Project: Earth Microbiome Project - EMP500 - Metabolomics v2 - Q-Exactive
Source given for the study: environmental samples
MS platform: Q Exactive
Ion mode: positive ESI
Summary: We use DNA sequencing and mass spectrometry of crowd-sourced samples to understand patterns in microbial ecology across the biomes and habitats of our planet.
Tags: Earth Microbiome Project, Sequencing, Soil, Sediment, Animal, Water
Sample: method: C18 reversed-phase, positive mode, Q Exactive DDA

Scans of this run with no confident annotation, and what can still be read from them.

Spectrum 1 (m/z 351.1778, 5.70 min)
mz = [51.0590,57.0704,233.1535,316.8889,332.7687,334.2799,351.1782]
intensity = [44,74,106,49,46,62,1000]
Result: Ion formula C17H28NaO6+; adduct and structure open. Another ion of the same compound would help confirm this.

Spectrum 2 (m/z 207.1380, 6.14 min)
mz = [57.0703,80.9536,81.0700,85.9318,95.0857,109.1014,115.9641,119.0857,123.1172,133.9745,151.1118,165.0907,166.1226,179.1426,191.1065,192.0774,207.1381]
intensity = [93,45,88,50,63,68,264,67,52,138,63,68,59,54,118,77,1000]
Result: Ion formula probably C13H19O2+.
Annotated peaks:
- 207.1381 C13H19O2+ (precursor)
- 191.1065 C12H15O2+
- 179.1426 C12H19O+
- 165.0907 C10H13O2+
- 151.1118 C10H15O+
- 123.1172 C9H15+
- 119.0857 C9H11+
- 109.1014 C8H13+
- 95.0857 C7H11+
- 81.0700 C6H9+
- 57.0703 C4H9+

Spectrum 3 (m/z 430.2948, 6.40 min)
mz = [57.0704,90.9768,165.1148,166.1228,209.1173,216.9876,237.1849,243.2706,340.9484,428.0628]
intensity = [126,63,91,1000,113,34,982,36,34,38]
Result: Tentative formulas, best first: C26H40NO4+ (75% of fragment height). Top candidate: [M+H]+ of C26H39NO4. Under C26H40NO4+: main product ions: 237.1849 C15H25O2+, 209.1173 C12H17O3+, 166.1228 C10H16NO+, 57.0704 C4H9+. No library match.

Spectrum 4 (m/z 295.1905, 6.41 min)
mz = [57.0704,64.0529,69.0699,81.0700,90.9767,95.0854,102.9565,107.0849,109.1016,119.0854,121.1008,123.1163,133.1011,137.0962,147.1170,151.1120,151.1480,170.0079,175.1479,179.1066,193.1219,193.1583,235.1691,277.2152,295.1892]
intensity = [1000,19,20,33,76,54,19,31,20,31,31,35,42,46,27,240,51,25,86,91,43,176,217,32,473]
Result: Ion C17H27O4+, likely [M+H]+ of C17H26O4; structure open.
Annotated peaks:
- 295.1892 C17H27O4+ (precursor)
- 235.1691 C15H23O2+
- 193.1583 C13H21O+
- 193.1219 C12H17O2+
- 179.1066 C11H15O2+
- 175.1479 C13H19+
- 151.1480 C11H19+
- 151.1120 C10H15O+
- 137.0962 C9H13O+
- 133.1011 C10H13+
- 95.0854 C7H11+
- 57.0704 C4H9+

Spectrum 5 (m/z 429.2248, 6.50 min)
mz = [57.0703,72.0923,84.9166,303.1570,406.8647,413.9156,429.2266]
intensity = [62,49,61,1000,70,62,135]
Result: Ion formula probably C23H34NaO6+. Another ion of the same compound would help confirm this.
Annotated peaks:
- 429.2266 C23H34NaO6+ (precursor)
- 303.1570 C16H24NaO4+
- 57.0703 C4H9+

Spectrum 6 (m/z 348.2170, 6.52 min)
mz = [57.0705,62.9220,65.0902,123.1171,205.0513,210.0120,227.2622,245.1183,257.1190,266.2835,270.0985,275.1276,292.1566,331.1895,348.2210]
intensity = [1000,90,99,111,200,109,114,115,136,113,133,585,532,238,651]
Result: Ion formula probably C20H30NO4+.
Annotated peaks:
- 348.2210 C20H30NO4+ (precursor)
- 331.1895 C20H27O4+
- 275.1276 C16H19O4+
- 123.1171 C9H15+
- 57.0705 C4H9+

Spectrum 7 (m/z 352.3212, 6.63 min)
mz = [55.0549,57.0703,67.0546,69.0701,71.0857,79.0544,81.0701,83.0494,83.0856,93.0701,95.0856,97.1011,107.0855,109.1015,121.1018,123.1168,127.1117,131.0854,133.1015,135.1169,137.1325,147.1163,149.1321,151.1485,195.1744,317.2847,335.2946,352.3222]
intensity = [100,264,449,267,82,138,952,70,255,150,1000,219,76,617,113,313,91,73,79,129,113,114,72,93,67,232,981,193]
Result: Tentatively the lipid FA 22:3 (C22H38O2, [M+NH4]+).
Annotated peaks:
- 352.3222 C22H42NO2+ (precursor)
- 335.2946 C22H39O2+
- 317.2847 C22H37O+
- 195.1744 C13H23O+
- 151.1485 C11H19+
- 149.1321 C11H17+
- 147.1163 C11H15+
- 137.1325 C10H17+
- 135.1169 C10H15+
- 133.1015 C10H13+
- 131.0854 C10H11+
- 127.1117 C8H15O+
- 123.1168 C9H15+
- 121.1018 C9H13+
- 109.1015 C8H13+
- 107.0855 C8H11+
- 97.1011 C7H13+
- 95.0856 C7H11+
- 93.0701 C7H9+
- 83.0856 C6H11+
- 83.0494 C5H7O+
- 81.0701 C6H9+
- 79.0544 C6H7+
- 71.0857 C5H11+
- 69.0701 C5H9+
- 67.0546 C5H7+
- 57.0703 C4H9+
- 55.0549 C4H7+

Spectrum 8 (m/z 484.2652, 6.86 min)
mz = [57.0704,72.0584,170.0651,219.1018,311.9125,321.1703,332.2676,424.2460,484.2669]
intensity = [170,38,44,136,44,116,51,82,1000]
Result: Low-mass fragments fit 57.0704 C4H9+. Tentative formulas, best first: C23H38N3O8+ (73% of fragment height). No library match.

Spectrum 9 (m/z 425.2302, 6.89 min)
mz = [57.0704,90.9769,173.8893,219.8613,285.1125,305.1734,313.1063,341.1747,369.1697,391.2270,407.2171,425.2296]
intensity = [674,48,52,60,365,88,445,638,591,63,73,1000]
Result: Ion C24H34NaO5+, likely [M+Na]+ of C24H34O5; structure open. Another ion of the same compound would help confirm this.
Annotated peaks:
- 425.2296 C24H34NaO5+ (precursor)
- 341.1747 C21H25O4+
- 305.1734 C16H26NaO4+
- 285.1125 C17H17O4+
- 57.0704 C4H9+

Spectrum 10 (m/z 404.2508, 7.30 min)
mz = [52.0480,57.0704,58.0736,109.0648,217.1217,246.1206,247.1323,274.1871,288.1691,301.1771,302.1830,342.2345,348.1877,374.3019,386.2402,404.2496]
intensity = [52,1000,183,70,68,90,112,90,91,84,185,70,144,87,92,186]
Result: Ion formula probably C24H35O5+. The selected precursor is its M+1 isotope peak.

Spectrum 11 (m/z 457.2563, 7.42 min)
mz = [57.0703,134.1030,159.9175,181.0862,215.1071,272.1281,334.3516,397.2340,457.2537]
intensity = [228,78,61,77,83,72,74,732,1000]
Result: Ion formula probably C25H38NaO6+.
Chance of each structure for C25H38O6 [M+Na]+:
- 9% CCC(=O)OCC12CCCC(C)(C)C1CCC1(C)C3COC(=O)C3C(OC(C)=O)CC12
- 4% CCC(=O)OCC12CCCC(C)(C)C1CCC1(C)C3COC(=O)C3CC(OC(C)=O)C12
- 3% CC(=O)OCC(=O)C1CCC2C3CCC4CC(OC(C)=O)CCC4(C)C3C(O)CC12C
- 84% not listed
Annotated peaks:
- 457.2537 C25H38NaO6+ (precursor)
- 397.2340 C23H34NaO4+
- 215.1071 C14H15O2+
- 181.0862 C10H13O3+
- 57.0703 C4H9+

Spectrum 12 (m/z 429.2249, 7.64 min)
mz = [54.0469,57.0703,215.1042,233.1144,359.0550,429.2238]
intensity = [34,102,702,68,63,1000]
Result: Ion formula probably C23H34NaO6+.
Annotated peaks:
- 429.2238 C23H34NaO6+ (precursor)
- 233.1144 C12H18NaO3+
- 215.1042 C12H16NaO2+
- 57.0703 C4H9+

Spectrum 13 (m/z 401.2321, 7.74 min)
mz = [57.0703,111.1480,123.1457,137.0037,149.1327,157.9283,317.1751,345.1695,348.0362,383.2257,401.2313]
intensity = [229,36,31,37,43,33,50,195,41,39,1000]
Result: Ion formula probably C24H33O5+.
Chance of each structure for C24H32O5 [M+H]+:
- 31% Mammea C/AA, CCCCCc1cc(=O)oc2c(CC=C(C)C)c(O)c(C(=O)CC(C)C)c(O)c12
- 14% CCCCCc1cc(=O)oc2c(C(=O)CC(C)C)c(O)c(CC=C(C)C)c(O)c12
- 8% Mammea C/BB, (-)-, CCCCCc1cc(=O)oc2c(C(=O)C(C)CC)c(O)c(CC=C(C)C)c(O)c12
- 47% not listed
Annotated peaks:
- 401.2313 C24H33O5+ (precursor)
- 345.1695 C20H25O5+
- 317.1751 C19H25O4+
- 149.1327 C11H17+
- 57.0703 C4H9+

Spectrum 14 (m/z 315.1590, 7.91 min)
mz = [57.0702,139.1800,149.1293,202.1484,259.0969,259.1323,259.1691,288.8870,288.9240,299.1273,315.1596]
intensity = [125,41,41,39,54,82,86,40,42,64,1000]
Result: Ion formula probably C19H23O4+.
Annotated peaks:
- 315.1596 C19H23O4+ (precursor)
- 299.1273 C18H19O4+
- 259.1691 C17H23O2+
- 259.1323 C16H19O3+
- 259.0969 C15H15O4+
- 57.0702 C4H9+

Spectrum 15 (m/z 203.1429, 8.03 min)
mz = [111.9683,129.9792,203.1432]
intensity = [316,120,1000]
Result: Ion formula C14H19O+; adduct and structure open. A better scan would help confirm this.
